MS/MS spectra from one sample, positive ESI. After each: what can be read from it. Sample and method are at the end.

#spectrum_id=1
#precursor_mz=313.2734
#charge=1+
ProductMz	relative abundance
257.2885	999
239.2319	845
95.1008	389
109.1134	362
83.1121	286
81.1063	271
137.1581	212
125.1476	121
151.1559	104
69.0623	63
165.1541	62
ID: Ion formula C19H37O3+; adduct and structure open. This scan alone may not settle the call. tR 23.4 min.

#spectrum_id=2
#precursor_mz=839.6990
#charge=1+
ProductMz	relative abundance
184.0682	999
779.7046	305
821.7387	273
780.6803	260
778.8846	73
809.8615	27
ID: Ion formula probably C49H96N2O6P+. This scan alone may not settle the call. tR 23.4 min.

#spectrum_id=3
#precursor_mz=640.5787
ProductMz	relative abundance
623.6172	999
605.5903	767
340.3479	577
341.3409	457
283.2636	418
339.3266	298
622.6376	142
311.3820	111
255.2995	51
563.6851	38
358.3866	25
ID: Ion formula C39H76NO5+; adduct and structure open. What was isolated is the M+2 isotope of that ion. tR 23.5 min.

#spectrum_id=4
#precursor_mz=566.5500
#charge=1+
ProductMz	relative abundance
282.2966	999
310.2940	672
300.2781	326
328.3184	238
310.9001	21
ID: Ion formula C36H72NO3+; adduct and structure open. This scan alone may not settle the call. Some main peaks are unassigned, so the spectrum may be mixed. tR 23.5 min.

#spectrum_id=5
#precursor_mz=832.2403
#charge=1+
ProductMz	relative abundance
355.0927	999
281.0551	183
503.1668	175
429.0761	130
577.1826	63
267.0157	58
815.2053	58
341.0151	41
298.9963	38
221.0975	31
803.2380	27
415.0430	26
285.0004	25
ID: Reads as siloxane background ion. This scan alone may not settle the call. tR 23.6 min.

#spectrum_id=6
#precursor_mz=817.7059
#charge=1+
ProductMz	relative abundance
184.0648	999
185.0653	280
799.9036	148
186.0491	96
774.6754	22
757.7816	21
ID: Ion formula probably C47H96N2O6P+. What was isolated is the M+2 isotope of that ion. tR 23.7 min.

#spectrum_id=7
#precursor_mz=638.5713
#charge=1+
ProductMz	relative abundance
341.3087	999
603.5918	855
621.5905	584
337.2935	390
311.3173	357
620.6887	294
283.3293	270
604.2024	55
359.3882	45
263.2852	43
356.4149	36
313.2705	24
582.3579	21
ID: Ion formula probably C39H76NO5+. tR 23.7 min.

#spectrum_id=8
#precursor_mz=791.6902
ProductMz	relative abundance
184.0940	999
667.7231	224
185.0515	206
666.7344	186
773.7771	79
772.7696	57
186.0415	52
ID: Ion formula probably C45H94N2O6P+. What was isolated is the M+2 isotope of that ion. tR 23.7 min.

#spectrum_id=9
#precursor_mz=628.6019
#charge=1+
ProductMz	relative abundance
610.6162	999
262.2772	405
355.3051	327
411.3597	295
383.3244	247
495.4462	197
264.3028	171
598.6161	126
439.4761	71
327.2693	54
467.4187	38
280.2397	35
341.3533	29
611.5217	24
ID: Ion formula C42H78NO2+; adduct and structure open. This scan alone may not settle the call. Some main peaks are unassigned, so the spectrum may be mixed. tR 23.7 min.

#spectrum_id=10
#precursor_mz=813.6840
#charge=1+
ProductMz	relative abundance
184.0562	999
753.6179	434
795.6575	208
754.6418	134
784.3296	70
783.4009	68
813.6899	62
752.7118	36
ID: Ion formula probably C47H94N2O6P+. This scan alone may not settle the call. Some main peaks are unassigned, so the spectrum may be mixed. tR 23.8 min.

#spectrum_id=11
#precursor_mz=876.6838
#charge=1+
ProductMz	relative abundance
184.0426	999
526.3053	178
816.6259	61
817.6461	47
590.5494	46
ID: Ion formula probably C52H95NO7P+. This scan alone may not settle the call. tR 23.8 min.

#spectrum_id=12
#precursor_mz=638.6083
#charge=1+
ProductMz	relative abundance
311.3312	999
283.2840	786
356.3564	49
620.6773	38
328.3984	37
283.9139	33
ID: Ion formula probably C40H80NO4+. This scan alone may not settle the call. tR 23.9 min.

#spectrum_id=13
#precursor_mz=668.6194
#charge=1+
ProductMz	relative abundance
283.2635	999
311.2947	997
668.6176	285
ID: Fragment formulas: 311.2947 C20H39O2+, 283.2635 C18H35O2+. Ion formula probably C41H82NO5+. tR 23.9 min.

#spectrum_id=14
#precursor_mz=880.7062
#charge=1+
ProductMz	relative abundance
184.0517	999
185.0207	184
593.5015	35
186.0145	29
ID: A weak lead: PC O-44:5, C52H96NO7P, [M+H]+. What was isolated is the M+2 isotope of that ion. tR 23.9 min.

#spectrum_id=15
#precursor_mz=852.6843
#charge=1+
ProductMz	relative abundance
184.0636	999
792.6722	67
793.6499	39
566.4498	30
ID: Ion formula probably C50H95NO7P+. This scan alone may not settle the call. tR 24.0 min.

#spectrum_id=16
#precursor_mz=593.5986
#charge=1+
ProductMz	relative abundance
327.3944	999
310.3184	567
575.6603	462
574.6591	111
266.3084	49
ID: Ion formula C38H77N2O2+; adduct and structure open. This scan alone may not settle the call. tR 24.0 min.

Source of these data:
Source: Homo sapiens
Acquired on: LTQ Velos ETD
Material: blood plasma
Method: LC-MS/MS lipidomics positive mode
Clinical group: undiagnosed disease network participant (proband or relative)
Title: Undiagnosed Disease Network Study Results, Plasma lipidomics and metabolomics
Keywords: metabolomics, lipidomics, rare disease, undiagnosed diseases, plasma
